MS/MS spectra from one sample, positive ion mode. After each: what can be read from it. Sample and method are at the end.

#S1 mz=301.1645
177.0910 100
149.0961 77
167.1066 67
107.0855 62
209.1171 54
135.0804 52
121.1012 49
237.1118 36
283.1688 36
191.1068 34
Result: Tentative composition C15H25O6+. Observed at 9.1 min.
Annotated peaks: m/z 237.1118 C13H17O4+; m/z 209.1171 C12H17O3+; m/z 191.1068 C12H15O2+; m/z 167.1066 C10H15O2+; m/z 149.0961 C10H13O+; m/z 135.0804 C9H11O+; m/z 121.1012 C9H13+; m/z 107.0855 C8H11+

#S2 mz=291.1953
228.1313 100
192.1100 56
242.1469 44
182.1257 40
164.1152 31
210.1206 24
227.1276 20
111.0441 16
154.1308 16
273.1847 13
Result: Composition C18H27O3+; not identified further. A better scan would help confirm this. Some main peaks are unassigned, so the spectrum may be mixed. Observed at 9.1 min.

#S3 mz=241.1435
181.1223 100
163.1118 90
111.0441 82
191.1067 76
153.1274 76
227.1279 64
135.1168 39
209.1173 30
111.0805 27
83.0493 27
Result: C13H21O4+; most likely C13H20O4 as [M+H]+. No structure assigned. Observed at 9.1 min.
Candidates for C13H20O4 [M+H]+, with the chance of each: methyl 7-(3-hydroxy-5-oxocyclopenten-1-yl)heptanoate, COC(=O)CCCCCCC1=CC(O)CC1=O 0.09; methyl 7-(2,5-dioxocyclopentyl)heptanoate, COC(=O)CCCCCCC1C(=O)CCC1=O 0.09; methyl 7-(2-methyl-5-oxo-2H-furan-4-yl)heptanoate, COC(=O)CCCCCCC1=CC(C)OC1=O 0.04; methyl 7-(4-hydroxy-5-oxocyclopenten-1-yl)heptanoate, COC(=O)CCCCCCC1=CCC(O)C1=O 0.04; not listed 0.74
Annotated peaks: m/z 227.1279 C12H19O4+; m/z 209.1173 C12H17O3+; m/z 191.1067 C12H15O2+; m/z 181.1223 C11H17O2+; m/z 163.1118 C11H15O+; m/z 153.1274 C10H17O+; m/z 135.1168 C10H15+; m/z 111.0805 C7H11O+; m/z 111.0441 C6H7O2+; m/z 83.0493 C5H7O+

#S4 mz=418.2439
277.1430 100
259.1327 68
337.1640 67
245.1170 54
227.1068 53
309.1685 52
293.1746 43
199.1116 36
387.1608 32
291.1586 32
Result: C20H36NO8+; most likely C20H32O8 as [M+NH4]+. No structure assigned. Observed at 9.2 min.
Annotated peaks: m/z 337.1640 C18H25O6+; m/z 309.1685 C17H25O5+; m/z 293.1746 C17H25O4+; m/z 291.1586 C17H23O4+; m/z 227.1068 C15H15O2+; m/z 199.1116 C14H15O+

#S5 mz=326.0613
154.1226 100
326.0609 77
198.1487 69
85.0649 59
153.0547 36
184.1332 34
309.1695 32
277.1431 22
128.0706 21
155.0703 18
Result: Fragments with one fitting formula: 128.0706 C6H10NO2+, 85.0649 C5H9O+. Formula: undetermined. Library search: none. Observed at 9.2 min.

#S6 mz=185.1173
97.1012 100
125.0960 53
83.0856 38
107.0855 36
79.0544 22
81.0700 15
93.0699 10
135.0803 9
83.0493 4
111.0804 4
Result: [M+H-H2O]+ of C10H18O4; best candidate, uncertain: COC(=O)CCCCCCCC(=O)O. Observed at 9.2 min.
Candidates for C10H18O4 [M+H-H2O]+, with the chance of each: COC(=O)CCCCCCCC(=O)O 0.60; Sebacic acid, O=C(O)CCCCCCCCC(=O)O 0.06; not listed 0.34
Annotated peaks: m/z 135.0803 C9H11O+; m/z 125.0960 C8H13O+; m/z 107.0855 C8H11+; m/z 97.1012 C7H13+; m/z 93.0699 C7H9+; m/z 83.0856 C6H11+; m/z 83.0493 C5H7O+; m/z 81.0700 C6H9+; m/z 79.0544 C6H7+

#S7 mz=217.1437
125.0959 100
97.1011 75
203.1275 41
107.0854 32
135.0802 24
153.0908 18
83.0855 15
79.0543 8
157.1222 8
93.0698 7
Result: [M+H]+ of C11H20O4, probably Dimethyl azelate, COC(=O)CCCCCCCC(=O)OC. Observed at 9.2 min.
Candidates for C11H20O4 [M+H]+, with the chance of each: Dimethyl azelate, COC(=O)CCCCCCCC(=O)OC 0.71; 10-Methoxy-10-oxodecanoic acid, COC(=O)CCCCCCCCC(=O)O 0.04; not listed 0.25
Annotated peaks: m/z 203.1275 C10H19O4+; m/z 157.1222 C9H17O2+ (piece *CCCCCCCC(=O)OC); m/z 153.0908 C9H13O2+; m/z 135.0802 C9H11O+; m/z 125.0959 C8H13O+; m/z 107.0854 C8H11+; m/z 97.1011 C7H13+; m/z 93.0698 C7H9+; m/z 83.0855 C6H11+; m/z 79.0543 C6H7+

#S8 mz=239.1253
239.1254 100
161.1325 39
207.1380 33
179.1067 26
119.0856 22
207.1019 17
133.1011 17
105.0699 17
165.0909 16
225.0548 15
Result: Tentative composition C11H20NaO4+. Observed at 9.3 min.
Annotated peaks: m/z 239.1254 precursor; m/z 179.1067 C11H15O2+; m/z 165.0909 C10H13O2+; m/z 133.1011 C10H13+; m/z 119.0856 C9H11+; m/z 105.0699 C8H9+

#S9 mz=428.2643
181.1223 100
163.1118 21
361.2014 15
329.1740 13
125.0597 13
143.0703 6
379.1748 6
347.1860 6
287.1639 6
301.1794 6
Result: C22H38NO7+; most likely C22H34O7 as [M+NH4]+. No structure assigned. Observed at 9.3 min.
Annotated peaks: m/z 361.2014 C21H29O5+; m/z 347.1860 C20H27O5+; m/z 329.1740 C20H25O4+; m/z 301.1794 C19H25O3+; m/z 181.1223 C11H17O2+; m/z 163.1118 C11H15O+; m/z 143.0703 C7H11O3+; m/z 125.0597 C7H9O2+

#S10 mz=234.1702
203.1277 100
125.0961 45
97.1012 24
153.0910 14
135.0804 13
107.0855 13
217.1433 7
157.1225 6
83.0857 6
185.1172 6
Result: [M+NH4]+ of C11H20O4; best candidate, uncertain: Dimethyl azelate, COC(=O)CCCCCCCC(=O)OC. Observed at 9.3 min.
Candidates for C11H20O4 [M+NH4]+, with the chance of each: Dimethyl azelate, COC(=O)CCCCCCCC(=O)OC 0.52; 10-Methoxy-10-oxodecanoic acid, COC(=O)CCCCCCCCC(=O)O 0.06; not listed 0.42
Annotated peaks: m/z 217.1433 C11H21O4+; m/z 203.1277 C10H19O4+; m/z 185.1172 C10H17O3+; m/z 157.1225 C9H17O2+; m/z 153.0910 C9H13O2+; m/z 135.0804 C9H11O+; m/z 125.0961 C8H13O+; m/z 107.0855 C8H11+; m/z 97.1012 C7H13+; m/z 83.0857 C6H11+

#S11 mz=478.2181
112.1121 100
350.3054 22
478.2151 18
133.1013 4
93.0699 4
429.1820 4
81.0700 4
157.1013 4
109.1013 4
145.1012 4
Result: Fragments with one fitting formula: 112.1121 C7H14N+. Candidate ion formulas, none certain: C23H32N3O8+, score 0.17. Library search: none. Observed at 9.3 min.

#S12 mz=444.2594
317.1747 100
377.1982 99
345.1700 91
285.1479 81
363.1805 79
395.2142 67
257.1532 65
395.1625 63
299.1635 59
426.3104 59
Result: C22H38NO8+; most likely C22H34O8 as [M+NH4]+. No structure assigned. Observed at 9.3 min.
Candidates for C22H34O8 [M+NH4]+, with the chance of each: COC1OC(OC)C(O)(CCC2(C)C(C)CCC34COC(=O)C3=CC(O)CC42)C1O 0.15; not listed 0.85
Annotated peaks: m/z 363.1805 C20H27O6+; m/z 345.1700 C20H25O5+; m/z 317.1747 C19H25O4+; m/z 299.1635 C19H23O3+

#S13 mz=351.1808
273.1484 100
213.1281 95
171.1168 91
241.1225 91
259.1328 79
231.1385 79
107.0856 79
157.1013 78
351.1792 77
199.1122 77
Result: C19H27O6+; most likely C19H26O6 as [M+H]+. No structure assigned. Observed at 9.4 min.
Annotated peaks: m/z 351.1792 precursor; m/z 273.1484 C17H21O3+; m/z 259.1328 C16H19O3+; m/z 241.1225 C16H17O2+; m/z 231.1385 C15H19O2+; m/z 213.1281 C15H17O+; m/z 199.1122 C14H15O+; m/z 171.1168 C13H15+; m/z 157.1013 C12H13+; m/z 107.0856 C8H11+

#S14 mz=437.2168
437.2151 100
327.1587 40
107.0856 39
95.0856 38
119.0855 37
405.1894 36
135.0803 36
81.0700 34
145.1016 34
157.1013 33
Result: Tentative composition C23H33O8+. Observed at 9.4 min.
Annotated peaks: m/z 437.2151 precursor; m/z 405.1894 C22H29O7+; m/z 327.1587 C20H23O4+; m/z 157.1013 C12H13+; m/z 145.1016 C11H13+; m/z 135.0803 C9H11O+; m/z 119.0855 C9H11+; m/z 107.0856 C8H11+; m/z 95.0856 C7H11+; m/z 81.0700 C6H9+

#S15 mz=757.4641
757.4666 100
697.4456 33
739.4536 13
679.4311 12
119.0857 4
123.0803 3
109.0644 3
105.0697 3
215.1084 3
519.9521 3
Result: Tentative composition C42H65N2O10+. Observed at 9.4 min.

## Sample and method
Source given for the study: environmental samples
MS platform: Q Exactive
Preparation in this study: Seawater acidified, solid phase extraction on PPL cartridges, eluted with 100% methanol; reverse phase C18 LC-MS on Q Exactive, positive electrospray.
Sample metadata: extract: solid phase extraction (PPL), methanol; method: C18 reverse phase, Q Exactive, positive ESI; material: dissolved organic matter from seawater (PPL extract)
Dataset: Lab ETNP 2017 and 2018
Keywords: DOM, marine metabolomes
Accession: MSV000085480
